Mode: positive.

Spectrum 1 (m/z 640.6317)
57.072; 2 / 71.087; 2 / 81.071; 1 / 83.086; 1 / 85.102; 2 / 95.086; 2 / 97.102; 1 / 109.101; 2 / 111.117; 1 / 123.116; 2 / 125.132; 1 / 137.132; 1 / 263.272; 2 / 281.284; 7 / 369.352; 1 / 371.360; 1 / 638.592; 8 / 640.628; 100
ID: Low-mass fragments fit 125.132 C9H17+, 123.116 C9H15+, 111.117 C8H15+, 109.101 C8H13+, 97.102 C7H13+, 95.086 C7H11+, 85.102 C6H13+, 83.086 C6H11+, 81.071 C6H9+, 71.087 C5H11+. RT = 551 s

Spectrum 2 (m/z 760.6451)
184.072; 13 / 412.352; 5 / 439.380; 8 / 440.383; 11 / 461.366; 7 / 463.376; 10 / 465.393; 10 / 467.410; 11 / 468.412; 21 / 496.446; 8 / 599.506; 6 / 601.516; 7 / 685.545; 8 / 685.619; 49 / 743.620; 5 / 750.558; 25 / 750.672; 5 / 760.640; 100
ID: Ion formula probably C47H86NO6+. RT = 544 s.
Annotated peaks: 439.380 = C27H51O4+; 463.376 = C29H51O4+; 465.393 = C29H53O4+; 467.410 = C29H55O4+; 599.506 = C39H67O4+; 601.516 = C39H69O4+; 743.620 = C47H83O6+ (loss of NH3); 760.640 = C47H86NO6+ precursor

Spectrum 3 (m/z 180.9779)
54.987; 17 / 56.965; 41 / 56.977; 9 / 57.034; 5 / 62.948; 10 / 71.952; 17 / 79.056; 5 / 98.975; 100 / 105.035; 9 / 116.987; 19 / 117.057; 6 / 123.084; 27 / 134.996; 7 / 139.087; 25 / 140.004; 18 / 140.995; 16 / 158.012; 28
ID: Likely iron adduct ion: FeC7H9S+. RT = 537 s

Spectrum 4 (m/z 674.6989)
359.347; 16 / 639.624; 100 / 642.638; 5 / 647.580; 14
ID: Likely inorganic or metal-containing ion. A better scan would help confirm this. RT = 553 s

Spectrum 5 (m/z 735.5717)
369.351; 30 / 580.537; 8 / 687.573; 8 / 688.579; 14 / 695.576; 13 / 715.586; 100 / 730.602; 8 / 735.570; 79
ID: Ion formula probably C49H76NaO3+. This ion alone may not settle the call. RT = 549 s

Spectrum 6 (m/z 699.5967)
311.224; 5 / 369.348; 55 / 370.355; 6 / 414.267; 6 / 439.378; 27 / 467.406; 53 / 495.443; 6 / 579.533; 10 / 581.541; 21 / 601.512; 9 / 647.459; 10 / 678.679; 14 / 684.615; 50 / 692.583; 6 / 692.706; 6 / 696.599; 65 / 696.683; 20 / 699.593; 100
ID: Likely inorganic or metal-containing ion. A better scan would help confirm this. RT = 541 s

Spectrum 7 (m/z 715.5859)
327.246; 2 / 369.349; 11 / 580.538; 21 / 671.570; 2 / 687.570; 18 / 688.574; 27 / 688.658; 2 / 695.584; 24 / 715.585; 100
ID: The ion is C43H80NaO6+. This ion alone may not settle the call. RT = 548 s

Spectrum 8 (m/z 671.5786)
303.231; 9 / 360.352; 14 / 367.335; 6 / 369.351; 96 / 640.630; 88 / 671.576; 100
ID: Tentatively the lipid CE 20:5 (C47H74O2, [M+H]+). RT = 551 s

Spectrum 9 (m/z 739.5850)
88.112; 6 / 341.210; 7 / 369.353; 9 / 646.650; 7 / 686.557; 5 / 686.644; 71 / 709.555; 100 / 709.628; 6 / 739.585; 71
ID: The ion is C45H80NaO6+. This ion alone may not settle the call. Some main peaks are unassigned, so the spectrum may be mixed. RT = 539 s

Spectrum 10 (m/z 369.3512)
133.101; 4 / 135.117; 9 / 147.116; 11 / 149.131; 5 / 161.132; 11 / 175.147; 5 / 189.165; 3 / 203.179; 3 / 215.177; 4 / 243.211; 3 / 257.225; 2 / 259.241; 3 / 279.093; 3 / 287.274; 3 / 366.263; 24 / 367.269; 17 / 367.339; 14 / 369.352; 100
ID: Ion formula probably C27H45+. Likely class: Steroids and steroid derivatives. RT = 538 s.
Annotated peaks: 133.101 = C10H13+; 135.117 = C10H15+; 147.116 = C11H15+; 149.131 = C11H17+; 161.132 = C12H17+; 175.147 = C13H19+; 189.165 = C14H21+; 203.179 = C15H23+; 215.177 = C16H23+; 243.211 = C18H27+; 257.225 = C19H29+; 259.241 = C19H31+; 287.274 = C21H35+ (loss of C6H10); 369.352 = C27H45+ precursor

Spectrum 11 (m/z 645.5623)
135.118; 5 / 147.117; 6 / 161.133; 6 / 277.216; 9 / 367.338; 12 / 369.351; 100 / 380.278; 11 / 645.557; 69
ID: Tentatively the lipid CE 18:4 (C45H72O2, [M+H]+). RT = 543 s.
Annotated peaks: 135.118 = C10H15+; 147.117 = C11H15+; 161.133 = C12H17+; 277.216 = C18H29O2+; 369.351 = C27H45+; 645.557 = C45H73O2+ precursor

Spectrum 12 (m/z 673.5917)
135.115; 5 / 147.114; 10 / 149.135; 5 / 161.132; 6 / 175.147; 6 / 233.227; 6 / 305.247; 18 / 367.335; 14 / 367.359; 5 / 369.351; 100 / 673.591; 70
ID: Likely the lipid CE 20:4 (C47H76O2, [M+H]+). A better scan would help confirm this. RT = 563 s.
Annotated peaks: 161.132 = C12H17+; 175.147 = C13H19+; 233.227 = C17H29+; 305.247 = C20H33O2+; 367.335 = C27H43+; 367.359 = C24H47O2+; 369.351 = C27H45+; 673.591 = C47H77O2+ precursor

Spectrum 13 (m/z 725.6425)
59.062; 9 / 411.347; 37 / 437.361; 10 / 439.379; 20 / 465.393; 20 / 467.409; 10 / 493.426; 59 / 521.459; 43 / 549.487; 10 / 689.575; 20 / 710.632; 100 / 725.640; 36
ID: Ion formula probably C43H85N2O6+. This ion alone may not settle the call. RT = 546 s.
Annotated peaks: 411.347 = C25H47O4+; 439.379 = C27H51O4+; 465.393 = C29H53O4+; 467.409 = C29H55O4+; 493.426 = C31H57O4+; 521.459 = C33H61O4+; 725.640 = C43H85N2O6+ precursor

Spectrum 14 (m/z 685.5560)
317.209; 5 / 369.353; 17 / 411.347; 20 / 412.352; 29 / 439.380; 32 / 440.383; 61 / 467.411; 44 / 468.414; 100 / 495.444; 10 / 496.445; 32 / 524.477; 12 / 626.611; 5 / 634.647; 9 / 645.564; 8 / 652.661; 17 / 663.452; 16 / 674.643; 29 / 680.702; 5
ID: Ion formula probably C45H74NaO3+. This ion alone may not settle the call. Some main peaks are unassigned, so the spectrum may be mixed. RT = 543 s

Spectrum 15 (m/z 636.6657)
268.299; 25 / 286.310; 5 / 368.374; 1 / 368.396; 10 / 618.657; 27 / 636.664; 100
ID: [M+H]+ of C42H85NO2; a weak lead is N-[(2S,3R)-3-hydroxyoctadecan-2-yl]tetracosanamide, CCCCCCCCCCCCCCCCCCCCCCCC(=O)NC(C)C(O)CCCCCCCCCCCCCCC or something close to it. RT = 558 s.
Candidates for C42H85NO2 [M+H]+, with the chance of each: N-[(2S,3R)-3-hydroxyoctadecan-2-yl]tetracosanamide, CCCCCCCCCCCCCCCCCCCCCCCC(=O)NC(C)C(O)CCCCCCCCCCCCCCC (51%); N-(1-hydroxyoctadecan-2-yl)tetracosanamide, CCCCCCCCCCCCCCCCCCCCCCCC(=O)NC(CO)CCCCCCCCCCCCCCCC (5%); not listed (44%)
Annotated peaks: 268.299 = C18H38N+; 286.310 = C18H40NO+; 618.657 = C42H84NO+ (loss of H2O); 636.664 = C42H86NO2+ precursor

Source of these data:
Method: QTOF positive mode
Run type: pooled QC
Title: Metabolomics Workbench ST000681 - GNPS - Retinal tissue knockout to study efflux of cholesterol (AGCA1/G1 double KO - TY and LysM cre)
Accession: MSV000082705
